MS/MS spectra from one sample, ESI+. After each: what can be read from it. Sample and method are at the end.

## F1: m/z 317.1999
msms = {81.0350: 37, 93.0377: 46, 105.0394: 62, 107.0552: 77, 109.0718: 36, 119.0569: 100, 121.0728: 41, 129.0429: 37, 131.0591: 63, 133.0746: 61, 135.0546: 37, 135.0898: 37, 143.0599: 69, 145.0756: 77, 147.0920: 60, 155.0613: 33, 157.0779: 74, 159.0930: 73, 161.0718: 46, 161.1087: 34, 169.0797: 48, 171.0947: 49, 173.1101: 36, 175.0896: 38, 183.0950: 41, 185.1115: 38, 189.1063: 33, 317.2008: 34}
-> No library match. No formula scored well. Fragments with one fitting formula: 147.0920 C9H11N2+, 145.0756 C9H9N2+, 143.0599 C9H7N2+. RT = 5.7 min

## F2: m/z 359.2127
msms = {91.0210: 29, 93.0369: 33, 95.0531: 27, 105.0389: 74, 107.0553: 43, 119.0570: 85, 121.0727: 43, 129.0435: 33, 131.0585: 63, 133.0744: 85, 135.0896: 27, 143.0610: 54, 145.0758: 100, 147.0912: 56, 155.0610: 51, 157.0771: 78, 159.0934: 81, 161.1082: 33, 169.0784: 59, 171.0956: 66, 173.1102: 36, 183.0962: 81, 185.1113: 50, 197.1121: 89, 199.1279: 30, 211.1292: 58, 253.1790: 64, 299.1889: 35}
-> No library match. No formula scored well. Fragments with one fitting formula: 147.0912 C9H11N2+, 145.0758 C9H9N2+. RT = 5.8 min

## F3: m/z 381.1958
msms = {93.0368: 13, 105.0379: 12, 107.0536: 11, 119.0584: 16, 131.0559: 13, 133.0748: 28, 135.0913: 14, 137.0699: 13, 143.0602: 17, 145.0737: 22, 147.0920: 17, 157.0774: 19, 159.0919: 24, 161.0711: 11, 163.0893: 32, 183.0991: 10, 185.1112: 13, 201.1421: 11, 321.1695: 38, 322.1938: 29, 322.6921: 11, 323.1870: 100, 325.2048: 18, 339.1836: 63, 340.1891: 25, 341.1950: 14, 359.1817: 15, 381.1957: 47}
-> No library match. No formula scored well. Precursor loses C2H2O to 339.1836. Fragments with one fitting formula: 159.0919 C10H11N2+, 147.0920 C9H11N2+, 143.0602 C9H7N2+, 135.0913 C8H11N2+. Commonly read as 159.0919 (tryptophan immonium), though other structures fit. RT = 5.8 min

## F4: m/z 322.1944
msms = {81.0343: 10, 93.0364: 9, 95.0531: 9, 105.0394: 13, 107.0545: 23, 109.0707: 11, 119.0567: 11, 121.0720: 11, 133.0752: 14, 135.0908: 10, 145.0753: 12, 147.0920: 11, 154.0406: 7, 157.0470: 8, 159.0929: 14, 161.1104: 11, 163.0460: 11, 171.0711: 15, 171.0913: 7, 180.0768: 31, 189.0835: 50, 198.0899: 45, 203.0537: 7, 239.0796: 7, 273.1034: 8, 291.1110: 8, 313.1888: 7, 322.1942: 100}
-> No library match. No formula scored well. Fragments with one fitting formula: 147.0920 C9H11N2+. RT = 5.8 min

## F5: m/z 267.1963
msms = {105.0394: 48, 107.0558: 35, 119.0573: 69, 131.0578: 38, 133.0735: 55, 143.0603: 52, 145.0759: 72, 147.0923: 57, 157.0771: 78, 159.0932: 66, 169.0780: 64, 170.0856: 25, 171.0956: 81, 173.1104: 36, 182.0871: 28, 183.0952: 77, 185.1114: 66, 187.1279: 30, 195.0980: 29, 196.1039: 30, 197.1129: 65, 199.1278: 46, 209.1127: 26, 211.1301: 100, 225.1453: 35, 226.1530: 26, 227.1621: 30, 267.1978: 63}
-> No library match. No formula scored well. RT = 5.9 min

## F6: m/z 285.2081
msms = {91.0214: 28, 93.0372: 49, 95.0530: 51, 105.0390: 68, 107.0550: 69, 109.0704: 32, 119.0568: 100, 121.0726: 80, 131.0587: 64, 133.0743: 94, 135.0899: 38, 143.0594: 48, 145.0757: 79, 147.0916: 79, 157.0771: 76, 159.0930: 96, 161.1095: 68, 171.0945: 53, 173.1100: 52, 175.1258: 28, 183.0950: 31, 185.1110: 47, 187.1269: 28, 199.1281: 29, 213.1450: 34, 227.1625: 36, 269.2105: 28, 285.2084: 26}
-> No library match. No formula scored well. Fragments with one fitting formula: 147.0916 C9H11N2+, 145.0757 C9H9N2+. RT = 5.9 min

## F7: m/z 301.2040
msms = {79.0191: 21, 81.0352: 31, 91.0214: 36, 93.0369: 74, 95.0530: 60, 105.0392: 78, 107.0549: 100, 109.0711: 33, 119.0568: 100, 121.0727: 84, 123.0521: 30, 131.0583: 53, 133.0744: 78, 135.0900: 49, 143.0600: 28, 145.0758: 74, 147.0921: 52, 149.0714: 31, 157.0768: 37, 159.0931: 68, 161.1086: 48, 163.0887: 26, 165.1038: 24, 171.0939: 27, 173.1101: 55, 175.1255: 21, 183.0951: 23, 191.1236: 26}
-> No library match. No formula scored well. Fragments with one fitting formula: 147.0921 C9H11N2+, 145.0758 C9H9N2+. RT = 5.9 min

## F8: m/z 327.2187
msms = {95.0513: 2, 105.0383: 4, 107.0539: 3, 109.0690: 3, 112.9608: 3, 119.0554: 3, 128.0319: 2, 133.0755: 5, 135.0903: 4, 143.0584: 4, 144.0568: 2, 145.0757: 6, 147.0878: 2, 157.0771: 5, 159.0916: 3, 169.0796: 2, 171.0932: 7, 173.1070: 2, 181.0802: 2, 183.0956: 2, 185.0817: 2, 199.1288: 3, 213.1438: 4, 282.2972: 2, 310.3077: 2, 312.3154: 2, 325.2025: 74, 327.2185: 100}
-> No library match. No formula scored well. Fragments with one fitting formula: 145.0757 C9H9N2+, 133.0755 C8H9N2+. RT = 5.9 min

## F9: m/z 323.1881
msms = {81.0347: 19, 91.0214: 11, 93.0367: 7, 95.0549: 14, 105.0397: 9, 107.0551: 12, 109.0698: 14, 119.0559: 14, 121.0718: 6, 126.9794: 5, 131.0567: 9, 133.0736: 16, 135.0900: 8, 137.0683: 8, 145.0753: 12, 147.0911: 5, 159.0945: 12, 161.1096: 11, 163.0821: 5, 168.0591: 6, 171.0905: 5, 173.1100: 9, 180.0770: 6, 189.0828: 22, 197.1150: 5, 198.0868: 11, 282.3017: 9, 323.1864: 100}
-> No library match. No formula scored well. Fragments with one fitting formula: 147.0911 C9H11N2+. RT = 6.0 min

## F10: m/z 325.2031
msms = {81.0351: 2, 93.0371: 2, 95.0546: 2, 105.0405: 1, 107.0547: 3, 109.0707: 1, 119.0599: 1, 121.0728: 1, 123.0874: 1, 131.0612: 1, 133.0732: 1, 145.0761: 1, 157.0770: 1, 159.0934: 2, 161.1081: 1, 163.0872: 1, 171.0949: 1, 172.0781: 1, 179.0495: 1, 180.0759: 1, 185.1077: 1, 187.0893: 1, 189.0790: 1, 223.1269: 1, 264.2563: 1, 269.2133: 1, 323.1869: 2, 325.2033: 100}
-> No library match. No formula scored well. Fragments with one fitting formula: 145.0761 C9H9N2+, 119.0599 C7H7N2+. RT = 6.0 min

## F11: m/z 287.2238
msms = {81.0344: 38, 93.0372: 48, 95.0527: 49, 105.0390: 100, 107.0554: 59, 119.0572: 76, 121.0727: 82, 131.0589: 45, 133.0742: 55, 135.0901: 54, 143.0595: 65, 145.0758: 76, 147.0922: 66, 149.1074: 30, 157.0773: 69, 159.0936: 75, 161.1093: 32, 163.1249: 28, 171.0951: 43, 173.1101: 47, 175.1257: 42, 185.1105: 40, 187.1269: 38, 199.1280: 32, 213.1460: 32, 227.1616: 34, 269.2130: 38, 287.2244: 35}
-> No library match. No formula scored well. Precursor loses H2O to 269.2130. Fragments with one fitting formula: 149.1074 C9H13N2+, 147.0922 C9H11N2+, 145.0758 C9H9N2+. RT = 6.0 min

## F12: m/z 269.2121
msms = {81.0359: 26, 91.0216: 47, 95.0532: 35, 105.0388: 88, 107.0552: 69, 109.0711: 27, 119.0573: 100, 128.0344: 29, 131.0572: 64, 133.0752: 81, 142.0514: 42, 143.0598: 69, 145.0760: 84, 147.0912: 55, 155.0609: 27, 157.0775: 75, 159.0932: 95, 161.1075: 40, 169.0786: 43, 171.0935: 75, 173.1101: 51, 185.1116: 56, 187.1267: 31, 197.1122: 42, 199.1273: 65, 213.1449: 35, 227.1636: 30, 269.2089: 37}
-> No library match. No formula scored well. Precursor loses C3H6 to 227.1636. RT = 6.1 min

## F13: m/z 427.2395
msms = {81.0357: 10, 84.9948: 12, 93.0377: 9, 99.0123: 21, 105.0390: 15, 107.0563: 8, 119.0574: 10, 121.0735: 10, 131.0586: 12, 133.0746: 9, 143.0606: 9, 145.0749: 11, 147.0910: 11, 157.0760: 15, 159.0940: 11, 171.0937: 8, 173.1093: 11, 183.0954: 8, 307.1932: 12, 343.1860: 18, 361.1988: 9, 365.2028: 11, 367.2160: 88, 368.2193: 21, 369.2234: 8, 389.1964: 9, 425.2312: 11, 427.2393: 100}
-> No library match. No formula scored well. Fragments with one fitting formula: 157.0760 C10H9N2+, 143.0606 C9H7N2+. RT = 6.1 min

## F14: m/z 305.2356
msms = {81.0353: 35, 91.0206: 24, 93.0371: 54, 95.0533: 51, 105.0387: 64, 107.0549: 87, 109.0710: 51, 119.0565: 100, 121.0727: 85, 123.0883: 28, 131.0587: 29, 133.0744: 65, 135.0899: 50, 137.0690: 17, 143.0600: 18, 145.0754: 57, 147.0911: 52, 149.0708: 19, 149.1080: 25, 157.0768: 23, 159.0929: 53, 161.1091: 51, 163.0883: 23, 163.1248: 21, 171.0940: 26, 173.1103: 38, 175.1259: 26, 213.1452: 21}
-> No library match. No formula scored well. RT = 6.2 min

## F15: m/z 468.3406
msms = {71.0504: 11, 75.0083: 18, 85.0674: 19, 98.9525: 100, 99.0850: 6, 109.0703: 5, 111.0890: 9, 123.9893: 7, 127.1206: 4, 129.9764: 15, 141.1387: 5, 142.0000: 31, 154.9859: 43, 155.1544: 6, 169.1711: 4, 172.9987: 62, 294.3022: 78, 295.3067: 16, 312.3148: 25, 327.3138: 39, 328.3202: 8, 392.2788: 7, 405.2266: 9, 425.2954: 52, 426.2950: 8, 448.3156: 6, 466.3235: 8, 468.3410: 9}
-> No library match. No formula scored well. Fragments with one fitting formula: 155.1544 C9H19N2+, 141.1387 C8H17N2+. RT = 6.3 min

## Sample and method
Species: Sarcophyton glaucum
Acquired on: maXis
Sample metadata: extract: dichloromethane-methanol (1:1); material: soft coral crude extract; setting: Short Drop-Off; latitude and longitude as deposited: 7.27 N, 134.53 E; strain: S. glaucum clade F; method: C18 reverse phase, ESI positive, maXis
Title: Sarcophyton coral samples from Palau
